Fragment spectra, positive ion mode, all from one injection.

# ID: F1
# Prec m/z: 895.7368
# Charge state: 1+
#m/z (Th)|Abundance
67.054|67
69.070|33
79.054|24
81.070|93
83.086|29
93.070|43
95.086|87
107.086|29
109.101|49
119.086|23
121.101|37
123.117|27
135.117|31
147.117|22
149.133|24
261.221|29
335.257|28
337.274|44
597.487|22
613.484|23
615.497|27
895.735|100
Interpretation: Tentative composition C55H100NaO7+. It comes off at 12.0 min.
Annotated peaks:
- m/z 67.054 C5H7+
- m/z 69.070 C5H9+
- m/z 79.054 C6H7+
- m/z 81.070 C6H9+
- m/z 83.086 C6H11+
- m/z 93.070 C7H9+
- m/z 95.086 C7H11+
- m/z 107.086 C8H11+
- m/z 109.101 C8H13+
- m/z 119.086 C9H11+
- m/z 123.117 C9H15+
- m/z 135.117 C10H15+
- m/z 147.117 C11H15+
- m/z 149.133 C11H17+
- m/z 261.221 C18H29O+
- m/z 335.257 C21H35O3+
- m/z 337.274 C21H37O3+
- m/z 613.484 C39H65O5+
- m/z 895.735 C55H100NaO7+ (precursor)

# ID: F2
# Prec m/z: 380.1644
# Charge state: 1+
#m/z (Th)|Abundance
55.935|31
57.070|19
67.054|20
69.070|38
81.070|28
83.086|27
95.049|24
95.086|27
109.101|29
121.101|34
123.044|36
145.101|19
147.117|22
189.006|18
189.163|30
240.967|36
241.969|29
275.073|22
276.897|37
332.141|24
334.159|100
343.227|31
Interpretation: Losses from the precursor: CH2O2 to 334.159. Low-mass fragments fit 147.117 C11H15+, 145.101 C11H13+, 123.044 C7H7O2+, 109.101 C8H13+, 95.086 C7H11+, 95.049 C6H7O+, 83.086 C6H11+, 81.070 C6H9+, 69.070 C5H9+, 67.054 C5H7+, 57.070 C4H9+. It comes off at 12.5 min.

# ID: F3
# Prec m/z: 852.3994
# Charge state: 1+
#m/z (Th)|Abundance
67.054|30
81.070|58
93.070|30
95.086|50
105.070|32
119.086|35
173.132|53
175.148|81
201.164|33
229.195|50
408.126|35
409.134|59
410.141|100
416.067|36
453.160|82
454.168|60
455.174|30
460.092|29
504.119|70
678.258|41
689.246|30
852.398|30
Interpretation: Low-mass fragments fit 173.132 C13H17+, 119.086 C9H11+, 105.070 C8H9+, 95.086 C7H11+, 93.070 C7H9+, 81.070 C6H9+, 67.054 C5H7+. It comes off at 12.0 min.

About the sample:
Organism or sample type: Alternaria
Mass spectrometer: Q Exactive
Study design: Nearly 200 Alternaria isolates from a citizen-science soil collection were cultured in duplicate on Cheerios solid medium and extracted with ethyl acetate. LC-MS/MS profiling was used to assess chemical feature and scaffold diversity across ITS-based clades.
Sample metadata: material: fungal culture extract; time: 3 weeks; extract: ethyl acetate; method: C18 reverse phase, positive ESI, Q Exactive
Study: Chemical and Genetic Fungal Diversity
Tags: LCMS, ALTERNARIA
